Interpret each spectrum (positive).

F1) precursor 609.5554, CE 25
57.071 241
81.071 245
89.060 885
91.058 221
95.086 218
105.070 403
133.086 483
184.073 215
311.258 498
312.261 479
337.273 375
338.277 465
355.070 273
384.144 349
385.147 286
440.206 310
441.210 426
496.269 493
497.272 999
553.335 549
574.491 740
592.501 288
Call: Small ions: 105.070 C8H9+, 95.086 C7H11+, 89.060 C4H9O2+, 81.071 C6H9+. Possible markers: 89.060 (polyethylene glycol unit). Formula: undetermined. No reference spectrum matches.

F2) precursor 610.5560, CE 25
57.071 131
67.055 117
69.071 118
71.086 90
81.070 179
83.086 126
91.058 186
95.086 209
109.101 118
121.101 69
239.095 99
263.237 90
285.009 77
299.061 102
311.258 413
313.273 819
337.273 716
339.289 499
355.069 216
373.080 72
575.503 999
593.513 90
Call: Small ions: 109.101 C8H13+, 95.086 C7H11+, 83.086 C6H11+, 81.070 C6H9+, 71.086 C5H11+, 69.071 C5H9+, 67.055 C5H7+, 57.071 C4H9+. Formula: undetermined. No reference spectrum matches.

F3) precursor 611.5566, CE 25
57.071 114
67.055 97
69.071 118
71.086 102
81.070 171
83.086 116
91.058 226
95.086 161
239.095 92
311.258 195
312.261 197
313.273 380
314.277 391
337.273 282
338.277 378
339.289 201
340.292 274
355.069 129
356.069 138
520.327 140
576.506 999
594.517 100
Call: Small ions: 95.086 C7H11+, 83.086 C6H11+, 81.070 C6H9+, 71.086 C5H11+, 69.071 C5H9+, 67.055 C5H7+, 57.071 C4H9+. Formula: undetermined. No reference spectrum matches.

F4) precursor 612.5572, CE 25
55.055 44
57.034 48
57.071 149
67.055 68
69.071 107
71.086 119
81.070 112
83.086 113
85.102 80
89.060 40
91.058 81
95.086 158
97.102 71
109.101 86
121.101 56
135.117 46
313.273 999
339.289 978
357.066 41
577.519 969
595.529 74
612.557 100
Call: Ion formula C37H74NO5+; adduct and structure open. A better scan would help confirm this.

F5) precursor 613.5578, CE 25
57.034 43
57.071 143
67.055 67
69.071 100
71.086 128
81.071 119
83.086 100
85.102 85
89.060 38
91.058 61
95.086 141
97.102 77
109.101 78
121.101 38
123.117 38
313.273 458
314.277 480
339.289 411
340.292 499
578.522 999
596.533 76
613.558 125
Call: Small ions: 109.101 C8H13+, 97.102 C7H13+, 95.086 C7H11+, 85.102 C6H13+, 83.086 C6H11+, 81.071 C6H9+, 71.086 C5H11+, 69.071 C5H9+, 67.055 C5H7+, 57.071 C4H9+. Formula: undetermined. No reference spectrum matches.

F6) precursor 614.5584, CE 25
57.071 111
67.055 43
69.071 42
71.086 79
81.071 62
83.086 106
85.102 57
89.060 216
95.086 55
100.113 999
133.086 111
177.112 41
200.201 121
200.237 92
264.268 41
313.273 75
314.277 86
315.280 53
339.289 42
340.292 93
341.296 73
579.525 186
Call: Losses from the precursor: H2O + NH3 to 579.525. Small ions: 100.113 C6H14N+, 95.086 C7H11+, 89.060 C4H9O2+, 85.102 C6H13+, 83.086 C6H11+, 81.071 C6H9+, 71.086 C5H11+. Possible markers: 89.060 (polyethylene glycol unit). Formula: undetermined. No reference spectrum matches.

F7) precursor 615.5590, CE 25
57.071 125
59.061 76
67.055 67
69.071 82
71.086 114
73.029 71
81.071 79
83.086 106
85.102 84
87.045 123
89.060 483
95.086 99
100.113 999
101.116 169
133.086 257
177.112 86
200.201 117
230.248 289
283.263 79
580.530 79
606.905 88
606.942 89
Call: Small ions: 100.113 C6H14N+, 95.086 C7H11+, 89.060 C4H9O2+, 87.045 C4H7O2+, 85.102 C6H13+, 83.086 C6H11+, 81.071 C6H9+, 73.029 C3H5O2+, 71.086 C5H11+, 69.071 C5H9+, 67.055 C5H7+, 59.061 C2H7N2+. Possible markers: 89.060 (polyethylene glycol unit). Formula: undetermined. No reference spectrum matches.

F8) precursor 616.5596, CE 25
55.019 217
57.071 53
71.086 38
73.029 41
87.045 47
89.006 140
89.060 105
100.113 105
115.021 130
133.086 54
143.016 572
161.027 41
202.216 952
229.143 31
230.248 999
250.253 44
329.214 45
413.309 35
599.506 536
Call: Small ions: 100.113 C6H14N+, 89.060 C4H9O2+. Formula: undetermined. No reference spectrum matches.

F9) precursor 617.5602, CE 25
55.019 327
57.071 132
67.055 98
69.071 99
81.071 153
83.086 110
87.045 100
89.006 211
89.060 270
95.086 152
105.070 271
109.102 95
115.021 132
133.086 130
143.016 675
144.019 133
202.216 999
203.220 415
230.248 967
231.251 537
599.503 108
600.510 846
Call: Small ions: 109.102 C8H13+, 105.070 C8H9+, 95.086 C7H11+, 89.060 C4H9O2+, 87.045 C4H7O2+, 83.086 C6H11+, 81.071 C6H9+, 69.071 C5H9+, 67.055 C5H7+, 57.071 C4H9+. Possible markers: 89.060 (polyethylene glycol unit). Formula: undetermined. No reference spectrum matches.

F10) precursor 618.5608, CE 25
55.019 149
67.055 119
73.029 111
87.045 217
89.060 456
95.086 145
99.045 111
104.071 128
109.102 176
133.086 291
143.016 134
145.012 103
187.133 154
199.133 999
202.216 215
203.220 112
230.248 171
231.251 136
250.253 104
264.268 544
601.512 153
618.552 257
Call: Small ions: 109.102 C8H13+, 104.071 C4H10NO2+, 99.045 C5H7O2+, 95.086 C7H11+, 89.060 C4H9O2+, 87.045 C4H7O2+, 73.029 C3H5O2+, 67.055 C5H7+. Possible markers: 89.060 (polyethylene glycol unit). Formula: undetermined. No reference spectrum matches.

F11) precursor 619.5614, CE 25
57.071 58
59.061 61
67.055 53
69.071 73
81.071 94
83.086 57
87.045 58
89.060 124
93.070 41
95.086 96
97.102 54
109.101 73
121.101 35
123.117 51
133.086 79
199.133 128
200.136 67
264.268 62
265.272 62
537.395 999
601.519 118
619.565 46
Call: Small ions: 109.101 C8H13+, 97.102 C7H13+, 95.086 C7H11+, 89.060 C4H9O2+, 87.045 C4H7O2+, 83.086 C6H11+, 81.071 C6H9+, 69.071 C5H9+, 67.055 C5H7+, 59.061 C2H7N2+, 57.071 C4H9+. Formula: undetermined. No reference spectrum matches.

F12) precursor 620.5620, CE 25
57.071 111 C4H9+
81.070 56 C6H9+
83.086 41 C6H11+
87.045 107 C4H7O2+
88.076 65 C4H10NO+
89.024 53 C3H5O3+
89.060 265
95.086 44 C7H11+
103.039 43 C4H7O3+
106.087 999 C4H12NO2+
109.101 38
133.086 200
177.112 56
184.073 98
185.098 125 C13H13O+
262.253 83
264.268 239
277.216 54
538.398 159
602.522 49
602.587 210
603.409 39
Call: Tentative composition C39H74NO4+. This ion alone may not settle the call. Estimated probability 0.66.

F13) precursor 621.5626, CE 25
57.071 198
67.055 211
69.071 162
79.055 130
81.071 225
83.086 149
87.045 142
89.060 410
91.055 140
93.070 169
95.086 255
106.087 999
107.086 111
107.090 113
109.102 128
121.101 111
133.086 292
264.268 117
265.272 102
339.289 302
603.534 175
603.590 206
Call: Small ions: 109.102 C8H13+, 107.086 C8H11+, 106.087 C4H12NO2+, 95.086 C7H11+, 93.070 C7H9+, 91.055 C7H7+, 89.060 C4H9O2+, 87.045 C4H7O2+, 83.086 C6H11+, 81.071 C6H9+, 79.055 C6H7+, 69.071 C5H9+, 67.055 C5H7+. Possible markers: 89.060 (polyethylene glycol unit). Formula: undetermined. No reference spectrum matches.

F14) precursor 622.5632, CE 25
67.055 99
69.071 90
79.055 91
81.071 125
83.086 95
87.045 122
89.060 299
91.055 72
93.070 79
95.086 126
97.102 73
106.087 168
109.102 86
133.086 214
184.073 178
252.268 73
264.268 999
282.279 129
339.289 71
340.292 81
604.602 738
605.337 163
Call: Small ions: 109.102 C8H13+, 106.087 C4H12NO2+, 97.102 C7H13+, 95.086 C7H11+, 93.070 C7H9+, 91.055 C7H7+, 89.060 C4H9O2+, 87.045 C4H7O2+, 83.086 C6H11+, 81.071 C6H9+, 79.055 C6H7+, 69.071 C5H9+, 67.055 C5H7+. Possible markers: 89.060 (polyethylene glycol unit). Formula: undetermined. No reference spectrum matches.

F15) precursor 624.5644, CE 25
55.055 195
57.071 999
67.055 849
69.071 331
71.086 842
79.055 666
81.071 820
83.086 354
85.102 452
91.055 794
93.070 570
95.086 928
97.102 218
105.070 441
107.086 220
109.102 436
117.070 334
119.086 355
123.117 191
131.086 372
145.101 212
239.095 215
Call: Small ions: 109.102 C8H13+, 107.086 C8H11+, 105.070 C8H9+, 97.102 C7H13+, 95.086 C7H11+, 93.070 C7H9+, 91.055 C7H7+, 85.102 C6H13+, 83.086 C6H11+, 81.071 C6H9+, 79.055 C6H7+, 71.086 C5H11+, 69.071 C5H9+, 67.055 C5H7+, 57.071 C4H9+. Possible markers: 91.055 (benzyl or tropylium). Formula: undetermined. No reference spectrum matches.

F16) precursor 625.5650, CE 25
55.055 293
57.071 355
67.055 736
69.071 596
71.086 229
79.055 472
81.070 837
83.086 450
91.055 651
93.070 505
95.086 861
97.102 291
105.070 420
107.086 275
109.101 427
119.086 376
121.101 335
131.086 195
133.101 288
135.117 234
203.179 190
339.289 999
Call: Small ions: 109.101 C8H13+, 107.086 C8H11+, 105.070 C8H9+, 97.102 C7H13+, 95.086 C7H11+, 93.070 C7H9+, 91.055 C7H7+, 83.086 C6H11+, 81.070 C6H9+, 79.055 C6H7+, 71.086 C5H11+, 69.071 C5H9+, 67.055 C5H7+, 57.071 C4H9+. Possible markers: 91.055 (benzyl or tropylium). Formula: undetermined. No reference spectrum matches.

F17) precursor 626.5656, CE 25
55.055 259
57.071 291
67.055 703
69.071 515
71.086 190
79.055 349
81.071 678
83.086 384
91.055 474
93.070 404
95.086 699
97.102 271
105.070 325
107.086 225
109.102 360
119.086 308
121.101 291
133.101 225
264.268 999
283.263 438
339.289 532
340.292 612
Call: Small ions: 109.102 C8H13+, 107.086 C8H11+, 105.070 C8H9+, 97.102 C7H13+, 95.086 C7H11+, 93.070 C7H9+, 91.055 C7H7+, 83.086 C6H11+, 81.071 C6H9+, 79.055 C6H7+, 71.086 C5H11+, 69.071 C5H9+, 67.055 C5H7+. Possible markers: 91.055 (benzyl or tropylium). Formula: undetermined. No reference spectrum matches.

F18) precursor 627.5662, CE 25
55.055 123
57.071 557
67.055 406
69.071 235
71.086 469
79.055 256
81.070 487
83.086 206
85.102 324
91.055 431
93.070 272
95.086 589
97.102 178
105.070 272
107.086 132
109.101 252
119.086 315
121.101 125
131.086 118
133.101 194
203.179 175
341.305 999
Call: Small ions: 107.086 C8H11+, 105.070 C8H9+, 97.102 C7H13+, 95.086 C7H11+, 93.070 C7H9+, 91.055 C7H7+, 85.102 C6H13+, 83.086 C6H11+, 81.070 C6H9+, 79.055 C6H7+, 71.086 C5H11+, 69.071 C5H9+, 67.055 C5H7+, 57.071 C4H9+, 55.055 C4H7+. Possible markers: 91.055 (benzyl or tropylium). Formula: undetermined. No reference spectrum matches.

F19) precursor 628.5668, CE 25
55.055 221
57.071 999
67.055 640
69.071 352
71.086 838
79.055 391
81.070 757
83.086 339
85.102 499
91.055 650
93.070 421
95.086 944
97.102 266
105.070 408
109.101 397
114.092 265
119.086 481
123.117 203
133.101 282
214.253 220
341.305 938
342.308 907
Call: Small ions: 109.101 C8H13+, 105.070 C8H9+, 97.102 C7H13+, 95.086 C7H11+, 93.070 C7H9+, 91.055 C7H7+, 85.102 C6H13+, 83.086 C6H11+, 81.070 C6H9+, 79.055 C6H7+, 71.086 C5H11+, 69.071 C5H9+, 67.055 C5H7+, 57.071 C4H9+, 55.055 C4H7+. Possible markers: 91.055 (benzyl or tropylium). Formula: undetermined. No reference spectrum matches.

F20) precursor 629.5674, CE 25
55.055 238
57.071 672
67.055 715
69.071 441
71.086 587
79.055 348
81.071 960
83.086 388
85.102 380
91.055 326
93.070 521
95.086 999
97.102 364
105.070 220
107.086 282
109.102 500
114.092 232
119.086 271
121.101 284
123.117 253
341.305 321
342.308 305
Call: Small ions: 109.102 C8H13+, 107.086 C8H11+, 105.070 C8H9+, 97.102 C7H13+, 95.086 C7H11+, 93.070 C7H9+, 91.055 C7H7+, 85.102 C6H13+, 83.086 C6H11+, 81.071 C6H9+, 79.055 C6H7+, 71.086 C5H11+, 69.071 C5H9+, 67.055 C5H7+. Possible markers: 91.055 (benzyl or tropylium). Formula: undetermined. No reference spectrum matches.

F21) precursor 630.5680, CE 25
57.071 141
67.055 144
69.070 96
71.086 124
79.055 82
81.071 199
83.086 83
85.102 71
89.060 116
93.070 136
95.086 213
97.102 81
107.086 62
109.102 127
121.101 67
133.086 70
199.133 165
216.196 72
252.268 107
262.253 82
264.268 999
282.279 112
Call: Small ions: 109.102 C8H13+, 107.086 C8H11+, 97.102 C7H13+, 95.086 C7H11+, 93.070 C7H9+, 89.060 C4H9O2+, 85.102 C6H13+, 83.086 C6H11+, 81.071 C6H9+, 79.055 C6H7+, 71.086 C5H11+, 69.070 C5H9+, 67.055 C5H7+, 57.071 C4H9+. Formula: undetermined. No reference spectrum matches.

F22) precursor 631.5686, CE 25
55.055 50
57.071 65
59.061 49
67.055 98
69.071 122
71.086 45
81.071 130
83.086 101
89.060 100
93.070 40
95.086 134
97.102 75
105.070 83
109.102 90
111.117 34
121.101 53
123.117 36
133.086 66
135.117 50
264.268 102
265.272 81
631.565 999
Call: Small ions: 111.117 C8H15+, 109.102 C8H13+, 105.070 C8H9+, 97.102 C7H13+, 95.086 C7H11+, 93.070 C7H9+, 89.060 C4H9O2+, 83.086 C6H11+, 81.071 C6H9+, 71.086 C5H11+, 69.071 C5H9+, 67.055 C5H7+, 59.061 C2H7N2+. Possible markers: 89.060 (polyethylene glycol unit). Formula: undetermined. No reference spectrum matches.

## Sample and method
Species: Mus musculus
Mass spectrometer: Thermo Q Exactive Plus Orbitrap
Run details: treatment: vehicle (PBS); material: liver; time: 12 weeks; sample source: Liver; condition: PBS; chromatography: None (Direct infusion)
Study: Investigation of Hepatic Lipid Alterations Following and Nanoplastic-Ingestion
